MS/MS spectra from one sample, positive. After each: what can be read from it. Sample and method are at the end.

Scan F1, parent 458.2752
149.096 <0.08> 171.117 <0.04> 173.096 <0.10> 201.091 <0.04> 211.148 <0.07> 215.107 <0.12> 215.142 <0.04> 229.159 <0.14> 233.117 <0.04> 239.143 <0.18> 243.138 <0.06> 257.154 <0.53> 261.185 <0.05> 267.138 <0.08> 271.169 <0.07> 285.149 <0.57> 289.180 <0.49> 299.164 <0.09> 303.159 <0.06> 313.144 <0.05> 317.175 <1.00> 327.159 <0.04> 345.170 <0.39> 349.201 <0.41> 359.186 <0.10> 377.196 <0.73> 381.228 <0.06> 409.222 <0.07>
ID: Ion C23H40NO8+, likely [M+NH4]+ of C23H36O8; structure open. Some main peaks are unassigned, so the spectrum may be mixed. It comes off at 10.4 min.

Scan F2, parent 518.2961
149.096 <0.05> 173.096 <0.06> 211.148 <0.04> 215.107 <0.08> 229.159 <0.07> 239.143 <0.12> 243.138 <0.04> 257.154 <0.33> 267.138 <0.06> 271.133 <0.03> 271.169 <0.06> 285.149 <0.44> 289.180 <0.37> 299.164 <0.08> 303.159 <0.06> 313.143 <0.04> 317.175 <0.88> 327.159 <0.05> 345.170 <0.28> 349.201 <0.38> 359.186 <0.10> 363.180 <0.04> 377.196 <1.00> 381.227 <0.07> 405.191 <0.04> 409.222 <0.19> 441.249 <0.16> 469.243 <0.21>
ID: Composition C25H44NO10+; not identified further. This scan alone may not settle the call. Some main peaks are unassigned, so the spectrum may be mixed. It comes off at 10.3 min.

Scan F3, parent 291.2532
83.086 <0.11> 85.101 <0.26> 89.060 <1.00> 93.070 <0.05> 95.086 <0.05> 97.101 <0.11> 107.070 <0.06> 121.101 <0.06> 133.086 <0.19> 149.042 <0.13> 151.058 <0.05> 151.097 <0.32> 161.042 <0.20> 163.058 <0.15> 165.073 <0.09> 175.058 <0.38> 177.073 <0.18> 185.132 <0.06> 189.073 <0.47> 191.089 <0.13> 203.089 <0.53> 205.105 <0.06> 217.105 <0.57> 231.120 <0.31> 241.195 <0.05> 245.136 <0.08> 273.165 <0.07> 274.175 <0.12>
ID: [M+H]+ of C16H34O4; a weak lead is 2-[2-(2-decoxyethoxy)ethoxy]ethanol, CCCCCCCCCCOCCOCCOCCO or something close to it. It comes off at 10.5 min.

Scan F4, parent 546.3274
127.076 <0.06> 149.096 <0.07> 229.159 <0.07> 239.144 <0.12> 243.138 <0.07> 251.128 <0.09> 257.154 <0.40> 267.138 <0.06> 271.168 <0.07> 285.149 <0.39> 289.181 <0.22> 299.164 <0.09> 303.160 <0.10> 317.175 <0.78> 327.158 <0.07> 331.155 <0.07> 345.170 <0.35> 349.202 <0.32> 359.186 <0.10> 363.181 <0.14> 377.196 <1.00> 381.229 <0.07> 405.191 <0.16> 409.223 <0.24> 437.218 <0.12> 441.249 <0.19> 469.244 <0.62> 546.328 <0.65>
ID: Best ion formula, uncertain: C27H48NO10+. Some main peaks are unassigned, so the spectrum may be mixed. It comes off at 10.3 min.

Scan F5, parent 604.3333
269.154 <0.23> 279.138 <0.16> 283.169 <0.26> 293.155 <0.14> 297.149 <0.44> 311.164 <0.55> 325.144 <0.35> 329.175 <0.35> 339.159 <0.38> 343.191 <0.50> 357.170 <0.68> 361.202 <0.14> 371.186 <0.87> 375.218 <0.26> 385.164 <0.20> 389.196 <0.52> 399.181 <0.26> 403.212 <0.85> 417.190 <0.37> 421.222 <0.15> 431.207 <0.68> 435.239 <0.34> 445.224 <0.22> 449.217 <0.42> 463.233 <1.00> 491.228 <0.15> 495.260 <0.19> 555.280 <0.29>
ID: Unassigned. It comes off at 10.3 min.

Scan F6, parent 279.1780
81.070 <0.06>[C6H9+] 82.073 <0.02> 93.070 <0.03>[C7H9+] 95.086 <0.06>[C7H11+] 96.089 <0.03> 107.086 <0.03>[C8H11+] 109.101 <0.04>[C8H13+] 110.105 <0.02> 119.086 <0.02>[C9H11+] 121.101 <0.03>[C9H13+] 131.086 <0.02>[C10H11+] 133.101 <0.02>[C10H13+] 135.117 <0.02>[C10H15+] 145.101 <0.02>[C11H13+] 149.042 <0.06>[C9H9S+] 159.117 <0.02>[C12H15+] 163.058 <0.11>[C10H11S+] 173.133 <0.03>[C13H17+] 177.073 <0.10>[C11H13S+] 191.089 <0.10>[C12H15S+ (C5H12O lost)] 205.105 <0.06>[C13H17S+ (C4H10O lost)] 219.120 <0.03>[C14H19S+ (C3H8O lost)] 229.195 <0.03>[C17H25+ (H2OS lost)] 244.214 <0.03> 247.170 <0.03> 262.176 <0.04>[C17H26S+•] 262.225 <0.05> 279.177 <1.00>[precursor]
ID: Best ion formula, uncertain: C17H27OS+. It comes off at 10.4 min.

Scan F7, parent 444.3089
83.086 <0.18>[C6H11+] 87.044 <0.02> 89.060 <0.30>[C4H9O2+] 93.070 <0.03> 98.984 <0.10>[H4O4P+] 101.096 <0.23>[C6H13O+] 121.065 <0.28>[C8H9O+] 125.000 <0.04> 133.086 <0.21>[C6H13O3+] 143.011 <0.13>[C2H8O5P+] 147.081 <0.05>[C10H11O+] 149.096 <0.01> 165.091 <0.18>[C10H13O2+] 177.113 <0.04> 199.073 <1.00>[C6H16O5P+] 209.117 <0.08>[C12H17O3+] 225.089 <0.03> 227.128 <0.03> 233.190 <0.07>[C16H25O+] 243.100 <0.03> 271.154 <0.01> 277.217 <0.09>[C18H29O2+] 299.162 <0.80>[C12H28O6P+] 315.181 <0.45> 321.244 <0.01> 399.251 <0.46>[C18H40O7P+ (C2H7N lost)] 427.306 <0.13>
ID: Best ion formula, uncertain: C20H47NO7P+. This scan alone may not settle the call. It comes off at 10.5 min.

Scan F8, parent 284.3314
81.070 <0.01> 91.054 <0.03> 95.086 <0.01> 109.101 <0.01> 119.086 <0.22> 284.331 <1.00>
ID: Composition C19H42N+; not identified further. It comes off at 10.2 min.

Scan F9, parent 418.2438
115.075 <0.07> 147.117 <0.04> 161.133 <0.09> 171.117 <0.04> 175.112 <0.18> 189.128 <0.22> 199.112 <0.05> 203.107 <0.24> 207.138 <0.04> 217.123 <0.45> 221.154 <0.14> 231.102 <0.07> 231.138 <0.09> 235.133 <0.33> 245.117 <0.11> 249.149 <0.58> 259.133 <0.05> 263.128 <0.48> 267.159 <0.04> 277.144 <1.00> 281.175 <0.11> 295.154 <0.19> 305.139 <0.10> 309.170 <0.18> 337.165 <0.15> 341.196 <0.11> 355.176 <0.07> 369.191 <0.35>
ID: Ion C20H36NO8+, likely [M+NH4]+ of C20H32O8; structure open. It comes off at 10.1 min.

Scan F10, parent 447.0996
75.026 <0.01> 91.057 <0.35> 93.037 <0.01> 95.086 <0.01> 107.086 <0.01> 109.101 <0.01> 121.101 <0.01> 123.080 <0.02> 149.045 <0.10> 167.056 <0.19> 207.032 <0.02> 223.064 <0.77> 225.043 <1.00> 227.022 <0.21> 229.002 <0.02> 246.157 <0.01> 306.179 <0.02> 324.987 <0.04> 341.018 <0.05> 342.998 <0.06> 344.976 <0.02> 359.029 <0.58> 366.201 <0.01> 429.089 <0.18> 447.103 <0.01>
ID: Reads as siloxane background ion. It comes off at 10.3 min.

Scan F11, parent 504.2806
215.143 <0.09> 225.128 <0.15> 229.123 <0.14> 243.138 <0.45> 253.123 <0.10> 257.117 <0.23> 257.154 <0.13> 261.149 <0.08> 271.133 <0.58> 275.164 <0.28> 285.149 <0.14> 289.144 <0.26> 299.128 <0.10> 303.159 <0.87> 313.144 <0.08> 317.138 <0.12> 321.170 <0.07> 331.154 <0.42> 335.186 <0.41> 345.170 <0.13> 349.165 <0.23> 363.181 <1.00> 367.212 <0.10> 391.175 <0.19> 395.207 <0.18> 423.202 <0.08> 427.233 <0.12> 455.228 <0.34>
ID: Best ion formula, uncertain: C24H42NO10+. This scan alone may not settle the call. Some main peaks are unassigned, so the spectrum may be mixed. It comes off at 10.1 min.

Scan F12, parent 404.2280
133.101 <0.07>[C10H13+] 147.117 <0.02> 161.096 <0.18>[C11H13O+] 189.091 <0.39>[C12H13O2+] 193.122 <0.09>[C12H17O2+] 203.107 <0.10>[C13H15O2+] 205.123 <0.03> 207.102 <0.02> 207.138 <0.09>[C13H19O2+] 217.086 <0.27>[C13H13O3+] 221.117 <0.50>[C13H17O3+] 231.102 <0.04> 235.098 <0.02> 235.133 <0.13> 249.112 <1.00> 253.143 <0.02> 263.128 <0.25> 267.159 <0.04> 277.107 <0.06> 281.138 <0.19> 291.123 <0.02> 295.154 <0.13>[C16H23O5+] 309.134 <0.05>[C16H21O6+ (C3H13NO2 lost)] 313.165 <0.04>[C16H25O6+ (C3H9NO2 lost)] 323.149 <0.05>[C17H23O6+ (C2H11NO2 lost)] 327.180 <0.05>[C17H27O6+ (C2H7NO2 lost)] 341.160 <0.12>[C17H25O7+ (C2H9NO lost)] 355.175 <0.17>[C18H27O7+ (CH7NO lost)]
ID: Ion C19H34NO8+, likely [M+NH4]+ of C19H30O8; structure open. It comes off at 9.8 min.

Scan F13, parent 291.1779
83.086 <0.02>[C6H11+] 85.101 <0.03>[C6H13+] 89.060 <0.10> 95.086 <0.01>[C7H11+] 97.101 <0.02>[C7H13+] 121.101 <0.01>[C9H13+] 133.086 <0.02> 149.042 <0.03>[C9H9S+] 151.058 <0.01>[C9H11S+] 151.097 <0.03> 161.042 <0.05>[C10H9S+] 163.058 <0.03>[C10H11S+] 165.074 <0.02>[C10H13S+] 175.058 <0.08>[C11H11S+] 177.073 <0.04>[C11H13S+] 185.133 <0.01>[C14H17+] 189.073 <0.10>[C12H13S+] 191.089 <0.03>[C12H15S+] 203.089 <0.11>[C13H15S+ (C5H12O lost)] 205.105 <0.01>[C13H17S+ (C5H10O lost)] 217.105 <0.12>[C14H17S+ (C4H10O lost)] 231.120 <0.07>[C15H19S+ (C3H8O lost)] 241.195 <0.01>[C18H25+ (H2OS lost)] 245.136 <0.02>[C16H21S+ (C2H6O lost)] 246.197 <0.01>[C17H26O+•] 273.165 <0.01> 274.175 <0.03>[C18H26S+•] 291.178 <1.00>[precursor]
ID: Best ion formula, uncertain: C18H27OS+. It comes off at 10.5 min.

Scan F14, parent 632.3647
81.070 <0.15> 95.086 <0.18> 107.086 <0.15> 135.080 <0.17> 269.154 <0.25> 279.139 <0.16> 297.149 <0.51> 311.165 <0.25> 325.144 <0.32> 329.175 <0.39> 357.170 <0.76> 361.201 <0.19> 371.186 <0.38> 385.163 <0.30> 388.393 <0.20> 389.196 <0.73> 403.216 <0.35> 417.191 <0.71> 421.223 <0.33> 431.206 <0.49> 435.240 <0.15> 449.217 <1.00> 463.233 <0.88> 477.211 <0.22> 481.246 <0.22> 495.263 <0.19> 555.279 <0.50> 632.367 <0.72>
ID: Best ion formula, uncertain: C31H54NO12+. This scan alone may not settle the call. It comes off at 10.4 min.

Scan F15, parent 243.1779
77.006 <0.07>[C2H5OS+] 79.054 <0.01>[C6H7+] 81.070 <0.11>[C6H9+] 83.086 <0.05>[C6H11+] 85.101 <0.01>[C6H13+] 87.026 <0.01>[C4H7S+] 91.021 <0.02>[C3H7OS+] 93.070 <0.01>[C7H9+] 95.086 <0.13>[C7H11+] 97.101 <0.08>[C7H13+] 101.042 <0.01>[C5H9S+] 105.037 <0.02>[C4H9OS+] 107.086 <0.01>[C8H11+] 109.101 <0.10>[C8H13+] 111.117 <0.05>[C8H15+] 115.058 <0.01>[C6H11S+] 119.053 <0.03>[C5H11OS+] 121.101 <0.01>[C9H13+] 123.117 <0.08>[C9H15+] 125.133 <0.01>[C9H17+] 129.073 <0.01>[C7H13S+] 133.068 <0.03>[C6H13OS+] 135.117 <0.01>[C10H15+] 137.132 <0.05>[C10H17+] 147.084 <0.02>[C7H15OS+ (C7H12 lost)] 151.148 <0.01>[C11H19+ (C3H8OS lost)] 193.195 <0.04>[C14H25+ (H2OS lost)] 243.178 <1.00>[precursor]
ID: Ion C14H27OS+, likely [M+H]+ of C14H26OS; structure open. It comes off at 10.1 min.

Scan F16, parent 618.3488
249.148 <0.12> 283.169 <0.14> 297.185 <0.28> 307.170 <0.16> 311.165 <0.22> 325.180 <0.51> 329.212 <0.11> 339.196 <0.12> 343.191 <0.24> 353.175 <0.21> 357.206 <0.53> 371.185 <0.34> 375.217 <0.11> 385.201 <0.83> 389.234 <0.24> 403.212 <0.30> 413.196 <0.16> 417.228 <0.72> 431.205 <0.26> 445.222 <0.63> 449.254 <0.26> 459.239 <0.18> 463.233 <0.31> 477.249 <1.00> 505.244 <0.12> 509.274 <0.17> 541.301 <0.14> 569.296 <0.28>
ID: Composition C30H52NO12+; not identified further. This scan alone may not settle the call. Some main peaks are unassigned, so the spectrum may be mixed. It comes off at 10.5 min.

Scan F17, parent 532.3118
87.044 <0.11>[C4H7O2+] 89.060 <1.00>[C4H9O2+] 121.065 <0.52>[C8H9O+] 133.086 <0.71>[C6H13O3+] 147.081 <0.18>[C10H11O+] 165.091 <0.35>[C10H13O2+] 177.112 <0.16>[C8H17O4+] 209.117 <0.14>[C12H17O3+] 233.190 <0.39>[C16H25O+] 257.153 <0.10>[C17H21O2+] 271.170 <0.17>[C18H23O2+] 277.217 <0.41>[C18H29O2+] 281.154 <0.09>[C19H21O2+] 285.149 <0.11>[C18H21O3+] 299.164 <0.24> 313.180 <0.11> 317.175 <0.14> 321.243 <0.11>[C20H33O3+] 331.190 <0.33> 345.170 <0.10> 359.184 <0.25> 363.217 <0.12> 373.202 <0.12> 377.196 <0.11> 391.212 <0.42> 403.233 <0.31>[C20H35O8+] 423.239 <0.13>[C23H35O7+] 515.359 <0.28>
ID: Ion C26H46NO10+, likely [M+NH4]+ of C26H42O10; structure open. It comes off at 10.5 min.

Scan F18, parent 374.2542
121.101 <0.02> 133.101 <0.02> 135.117 <0.05>[C10H15+] 145.101 <0.02> 147.117 <0.03> 149.096 <0.08>[C10H13O+] 163.112 <0.02> 177.164 <0.04> 187.148 <0.07>[C14H19+] 191.143 <0.01> 205.159 <0.77>[C14H21O+] 209.117 <0.02> 215.143 <0.09> 219.138 <0.01> 233.154 <1.00> 237.185 <0.03> 243.138 <0.02> 247.169 <0.05>[C16H23O2+] 261.149 <0.05>[C16H21O3+] 265.180 <0.48>[C16H25O3+] 275.164 <0.02> 293.175 <0.89>[C17H25O4+ (C2H11NO2 lost)] 297.206 <0.06>[C17H29O4+ (C2H7NO2 lost)] 307.191 <0.03> 325.201 <0.09>[C18H29O5+ (CH7NO lost)] 357.228 <0.05>[C19H33O6+ (NH3 lost)]
ID: Ion C19H36NO6+, likely [M+NH4]+ of C19H32O6; structure open. It comes off at 10.4 min.

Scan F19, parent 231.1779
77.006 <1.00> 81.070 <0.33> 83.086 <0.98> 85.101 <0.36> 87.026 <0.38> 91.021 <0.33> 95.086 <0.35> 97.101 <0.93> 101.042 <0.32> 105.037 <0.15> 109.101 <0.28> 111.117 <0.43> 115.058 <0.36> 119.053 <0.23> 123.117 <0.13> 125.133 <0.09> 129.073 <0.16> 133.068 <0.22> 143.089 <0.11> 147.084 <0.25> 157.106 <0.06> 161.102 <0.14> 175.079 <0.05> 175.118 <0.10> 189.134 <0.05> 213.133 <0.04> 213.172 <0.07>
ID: Formula candidates: C13H27OS+ 0.76. The first would be C13H26OS as [M+H]+. If C13H27OS+: assigned ions: 147.084 C7H15OS+, 143.089 C8H15S+, 133.068 C6H13OS+, 129.073 C7H13S+, 125.133 C9H17+, 123.117 C9H15+, 119.053 C5H11OS+, 115.058 C6H11S+, 111.117 C8H15+, 109.101 C8H13+, 105.037 C4H9OS+, 101.042 C5H9S+, 97.101 C7H13+, 95.086 C7H11+, 91.021 C3H7OS+, 87.026 C4H7S+, 85.101 C6H13+, 83.086 C6H11+, 81.070 C6H9+, 77.006 C2H5OS+. It comes off at 10.0 min.

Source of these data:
Source given for the study: environmental samples
Instrument: Q Exactive
Study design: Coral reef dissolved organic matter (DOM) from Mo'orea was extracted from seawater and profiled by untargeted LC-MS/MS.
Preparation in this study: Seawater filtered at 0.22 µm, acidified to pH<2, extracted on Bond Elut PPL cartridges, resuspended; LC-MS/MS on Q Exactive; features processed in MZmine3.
Setting: coral reef, Mo'orea
Material: seawater DOM (PPL extract)
Method: Q Exactive LC-MS/MS, PPL extract
Dataset: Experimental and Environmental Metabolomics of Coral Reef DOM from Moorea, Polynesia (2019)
